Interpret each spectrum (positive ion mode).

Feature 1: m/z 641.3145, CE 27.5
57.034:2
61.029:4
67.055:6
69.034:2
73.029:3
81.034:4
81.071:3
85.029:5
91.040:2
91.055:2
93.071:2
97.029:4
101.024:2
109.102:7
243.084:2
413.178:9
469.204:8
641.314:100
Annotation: Peaks explained: 469.204 C21H34NaO10+, 413.178 C18H30NaO9+, 109.102 C8H13+. Ion formula probably C30H50NaO13+.

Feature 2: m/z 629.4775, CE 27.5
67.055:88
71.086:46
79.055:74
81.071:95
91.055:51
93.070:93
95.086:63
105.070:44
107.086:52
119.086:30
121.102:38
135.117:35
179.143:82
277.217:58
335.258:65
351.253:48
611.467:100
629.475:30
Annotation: Fragments: 611.467 C39H63O5+, 93.070 C7H9+, 81.071 C6H9+. Ion formula probably C39H65O6+.

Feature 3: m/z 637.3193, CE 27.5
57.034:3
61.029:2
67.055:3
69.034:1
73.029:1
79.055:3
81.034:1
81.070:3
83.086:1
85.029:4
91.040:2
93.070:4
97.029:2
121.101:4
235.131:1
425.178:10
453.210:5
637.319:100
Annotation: Assigned ions: 453.210 C21H34NaO9+, 425.178 C19H30NaO9+, 93.070 C7H9+. Likely formula C31H50O12 ([M+Na]+, ion C31H50NaO12+).

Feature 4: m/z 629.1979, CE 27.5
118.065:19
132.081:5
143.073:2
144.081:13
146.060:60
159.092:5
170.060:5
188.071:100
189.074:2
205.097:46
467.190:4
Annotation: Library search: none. Formula candidates: C30H33N2O13+ (score 0.49, explains 97%). Low-mass fragments fit 159.092 C10H11N2+, 144.081 C10H10N+, 132.081 C9H10N+, 118.065 C8H8N+.

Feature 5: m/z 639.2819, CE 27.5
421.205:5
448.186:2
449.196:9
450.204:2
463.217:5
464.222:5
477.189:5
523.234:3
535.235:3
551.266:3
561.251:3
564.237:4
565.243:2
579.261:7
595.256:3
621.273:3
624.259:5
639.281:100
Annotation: Fragment formulas: 579.261 C34H35N4O5+, 564.237 C35H34NO6+, 551.266 C33H35N4O4+, 535.235 C32H31N4O4+, 464.222 C31H30NO3+, 463.217 C34H27N2+. Likely formula C36H38N4O7 ([M+H]+, ion C36H39N4O7+). Likely class: Tetrapyrroles and derivatives.

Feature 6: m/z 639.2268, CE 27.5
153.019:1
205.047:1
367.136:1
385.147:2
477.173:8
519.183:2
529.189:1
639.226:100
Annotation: Fragment formulas: 529.189 C22H34NaO13+, 519.183 C24H32NaO11+, 477.173 C22H30NaO10+, 385.147 C16H26NaO9+, 367.136 C16H24NaO8+, 153.019 C7H5O4+. Ion formula probably C28H40NaO15+.

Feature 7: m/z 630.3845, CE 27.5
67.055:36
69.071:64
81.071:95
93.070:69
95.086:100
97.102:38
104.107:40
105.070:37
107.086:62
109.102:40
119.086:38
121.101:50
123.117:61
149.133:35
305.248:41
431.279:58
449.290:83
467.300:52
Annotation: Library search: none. No confident formula. Low-mass fragments fit 123.117 C9H15+, 121.101 C9H13+, 107.086 C8H11+, 95.086 C7H11+, 93.070 C7H9+.

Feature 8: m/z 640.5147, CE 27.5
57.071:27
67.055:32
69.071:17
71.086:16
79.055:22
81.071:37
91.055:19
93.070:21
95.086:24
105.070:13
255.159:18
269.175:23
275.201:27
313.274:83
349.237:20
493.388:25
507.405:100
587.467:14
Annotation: Fragment formulas: 507.405 C31H55O5+, 313.274 C19H37O3+. Likely formula C37H66O7 ([M+NH4]+, ion C37H70NO7+).

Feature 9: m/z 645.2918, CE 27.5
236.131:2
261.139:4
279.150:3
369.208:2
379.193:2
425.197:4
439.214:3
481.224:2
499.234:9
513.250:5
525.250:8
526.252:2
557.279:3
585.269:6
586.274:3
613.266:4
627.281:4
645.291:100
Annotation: Assigned ions: 627.281 C35H39N4O7+, 613.266 C34H37N4O7+, 279.150 C18H19N2O+, 261.139 C18H17N2+. Ion formula probably C35H41N4O8+.

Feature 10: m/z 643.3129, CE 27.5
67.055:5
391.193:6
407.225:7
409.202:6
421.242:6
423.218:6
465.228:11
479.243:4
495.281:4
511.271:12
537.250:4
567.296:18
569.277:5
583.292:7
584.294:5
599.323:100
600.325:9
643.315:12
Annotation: Peaks explained: 599.323 C35H43N4O5+, 583.292 C34H39N4O5+, 567.296 C34H39N4O4+, 391.193 C26H23N4+. Ion formula probably C36H43N4O7+.

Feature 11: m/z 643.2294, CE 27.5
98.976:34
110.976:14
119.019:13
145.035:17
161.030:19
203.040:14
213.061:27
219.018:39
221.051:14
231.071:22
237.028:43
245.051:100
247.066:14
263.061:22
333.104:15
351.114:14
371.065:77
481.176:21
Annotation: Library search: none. No confident formula. Precursor loses C6H10O5 to 481.176.

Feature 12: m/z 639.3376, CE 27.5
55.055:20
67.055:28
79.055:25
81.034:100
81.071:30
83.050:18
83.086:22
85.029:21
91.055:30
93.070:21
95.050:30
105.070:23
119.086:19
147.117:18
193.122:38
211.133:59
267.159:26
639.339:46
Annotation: Assigned ions: 211.133 C12H19O3+, 193.122 C12H17O2+, 95.050 C6H7O+, 91.055 C7H7+, 81.071 C6H9+, 81.034 C5H5O+. Ion formula probably C33H51O12+.

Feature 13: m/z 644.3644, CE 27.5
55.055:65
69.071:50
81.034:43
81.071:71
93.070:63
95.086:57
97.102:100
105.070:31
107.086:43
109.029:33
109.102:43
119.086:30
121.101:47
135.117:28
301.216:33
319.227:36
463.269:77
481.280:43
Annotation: Peaks explained: 463.269 C26H39O7+, 97.102 C7H13+. Ion formula probably C32H54NO12+.

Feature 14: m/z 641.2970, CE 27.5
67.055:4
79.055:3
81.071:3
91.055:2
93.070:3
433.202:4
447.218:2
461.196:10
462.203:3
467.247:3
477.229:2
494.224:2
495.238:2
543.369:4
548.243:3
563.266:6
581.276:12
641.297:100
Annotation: Fragment formulas: 581.276 C34H37N4O5+, 563.266 C34H35N4O4+, 462.203 C26H28N3O5+, 461.196 C28H29O6+, 81.071 C6H9+, 67.055 C5H7+. Likely formula C36H40N4O7 ([M+H]+, ion C36H41N4O7+).
Structure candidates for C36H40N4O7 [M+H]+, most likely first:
  CC(=O)OC(C)C1=C(C)c2cc3[nH]c(cc4[nH]c(cc5nc(cc1n2)C(C)=C5CCC(=O)O)c(CCC(=O)O)c4C)c(C)c3C(C)O, p=0.09
  CCC1c2cc3[nH]c4c(c3C)C(=O)C(O)(C(=O)OC)c4c3nc(cc4[nH]c(cc(n2)C1C)c(C(C)=O)c4C)C(C)C3CCC(=O)OC, p=0.05
  CC(=O)OC(C)c1c(C)c2cc3nc(cc4nc(cc5[nH]c(cc1[nH]2)c(C)c5C(C)O)C(C)=C4CCC(=O)O)C(CCC(=O)O)=C3C (in silico), p=0.05
  CC(O)=C1C2=NC(=Cc3[nH]c(c(CCC(=O)O)c3C)C=C3N=C(C=C4N=C1C(C(C)O)=C4C)C(C)=C3CCC(=O)O)C(C(C)O)=C2C, p=0.04
  not listed, p=0.77

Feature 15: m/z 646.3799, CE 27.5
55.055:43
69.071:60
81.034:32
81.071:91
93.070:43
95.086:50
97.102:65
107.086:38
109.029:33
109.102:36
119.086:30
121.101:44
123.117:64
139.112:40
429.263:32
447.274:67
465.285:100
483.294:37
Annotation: Assigned ions: 465.285 C26H41O7+, 123.117 C9H15+, 97.102 C7H13+, 81.071 C6H9+. Ion formula probably C32H56NO12+.

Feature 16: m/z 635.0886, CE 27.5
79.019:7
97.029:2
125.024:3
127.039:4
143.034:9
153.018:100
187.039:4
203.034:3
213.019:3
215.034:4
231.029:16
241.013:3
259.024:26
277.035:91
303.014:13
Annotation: [M+H]+ of C27H22O18; probably Corilagin, O=C(OC1OC2COC(=O)c3cc(O)c(O)c(O)c3-c3c(cc(O)c(O)c3O)C(=O)OC(C2O)C1O)c1cc(O)c(O)c(O)c1 or a near isomer. Likely class: Tannins.

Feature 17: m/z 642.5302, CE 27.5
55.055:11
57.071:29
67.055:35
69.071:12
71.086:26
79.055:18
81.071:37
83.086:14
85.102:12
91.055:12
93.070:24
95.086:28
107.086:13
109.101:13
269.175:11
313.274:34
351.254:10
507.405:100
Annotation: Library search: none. No confident formula. Low-mass fragments fit 109.101 C8H13+, 107.086 C8H11+, 95.086 C7H11+, 93.070 C7H9+, 91.055 C7H7+.

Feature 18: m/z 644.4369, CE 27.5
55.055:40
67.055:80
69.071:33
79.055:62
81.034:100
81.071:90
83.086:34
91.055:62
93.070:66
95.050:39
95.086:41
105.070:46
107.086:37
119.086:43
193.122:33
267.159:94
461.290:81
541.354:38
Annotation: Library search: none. No confident formula. Low-mass fragments fit 119.086 C9H11+, 105.070 C8H9+, 95.086 C7H11+, 93.070 C7H9+, 91.055 C7H7+. Often a marker: 91.055 (benzyl or tropylium); isomers are possible.

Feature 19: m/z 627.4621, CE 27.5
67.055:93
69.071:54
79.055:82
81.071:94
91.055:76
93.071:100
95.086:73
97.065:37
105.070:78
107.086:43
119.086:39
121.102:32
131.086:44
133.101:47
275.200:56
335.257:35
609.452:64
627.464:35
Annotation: Fragment formulas: 105.070 C8H9+, 93.071 C7H9+, 91.055 C7H7+, 81.071 C6H9+, 79.055 C6H7+, 67.055 C5H7+. Ion formula probably C39H63O6+.

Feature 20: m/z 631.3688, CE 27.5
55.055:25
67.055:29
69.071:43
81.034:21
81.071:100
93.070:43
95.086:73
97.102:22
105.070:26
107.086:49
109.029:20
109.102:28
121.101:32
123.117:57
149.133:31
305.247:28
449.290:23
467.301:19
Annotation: Ion formula probably C32H55O12+.

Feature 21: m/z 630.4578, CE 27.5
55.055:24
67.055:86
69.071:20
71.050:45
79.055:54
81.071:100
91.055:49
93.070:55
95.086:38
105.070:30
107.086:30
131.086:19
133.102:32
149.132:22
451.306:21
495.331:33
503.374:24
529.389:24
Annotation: Assigned ions: 81.071 C6H9+, 67.055 C5H7+. Ion formula probably C34H64NO9+.

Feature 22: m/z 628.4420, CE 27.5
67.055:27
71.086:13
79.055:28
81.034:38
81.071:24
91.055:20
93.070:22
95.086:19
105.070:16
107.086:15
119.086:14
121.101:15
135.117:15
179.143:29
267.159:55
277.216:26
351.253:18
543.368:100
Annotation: Fragment formulas: 543.368 C33H51O6+, 267.159 C15H23O4+, 81.034 C5H5O+. Ion formula probably C34H62NO9+.

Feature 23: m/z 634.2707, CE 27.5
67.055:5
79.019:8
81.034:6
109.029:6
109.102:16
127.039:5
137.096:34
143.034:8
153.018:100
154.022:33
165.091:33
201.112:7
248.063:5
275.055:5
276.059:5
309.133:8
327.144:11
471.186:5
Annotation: Fragment formulas: 165.091 C10H13O2+, 153.018 C7H5O4+, 137.096 C9H13O+, 109.102 C8H13+. Likely formula C28H40O15 ([M+NH4]+, ion C28H44NO15+).

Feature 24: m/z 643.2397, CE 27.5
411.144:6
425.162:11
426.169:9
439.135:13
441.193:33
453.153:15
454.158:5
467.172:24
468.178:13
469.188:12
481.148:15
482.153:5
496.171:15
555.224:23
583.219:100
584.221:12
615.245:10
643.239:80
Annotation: Fragment formulas: 583.219 C32H31N4O7+, 467.172 C27H23N4O4+, 441.193 C26H25N4O3+. Ion formula probably C34H35N4O9+.

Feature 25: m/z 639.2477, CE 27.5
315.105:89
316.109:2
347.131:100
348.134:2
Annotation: Peaks explained: 347.131 C13H24NaO9+, 315.105 C12H20NaO8+. [M+Na]+ of C25H44O17; a weak lead is COC1OC(C)C(OC2OC(C)C(O)C(O)C2OC2OC(C)C(O)C(O)C2O)C(O)C1OC1OC(C)C(O)C(O)C1O or something close to it. Likely class: Organooxygen compounds.
Structure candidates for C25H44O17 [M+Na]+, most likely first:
  COC1OC(C)C(OC2OC(C)C(O)C(O)C2OC2OC(C)C(O)C(O)C2O)C(O)C1OC1OC(C)C(O)C(O)C1O, p=0.28
  not listed, p=0.72

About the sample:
Species named by the depositors: Bergenia purpurascens
Acquired on: Q Exactive
Dataset: Reference metabolome of Bergenia purpurascens, several tissues, redundant spectra removed
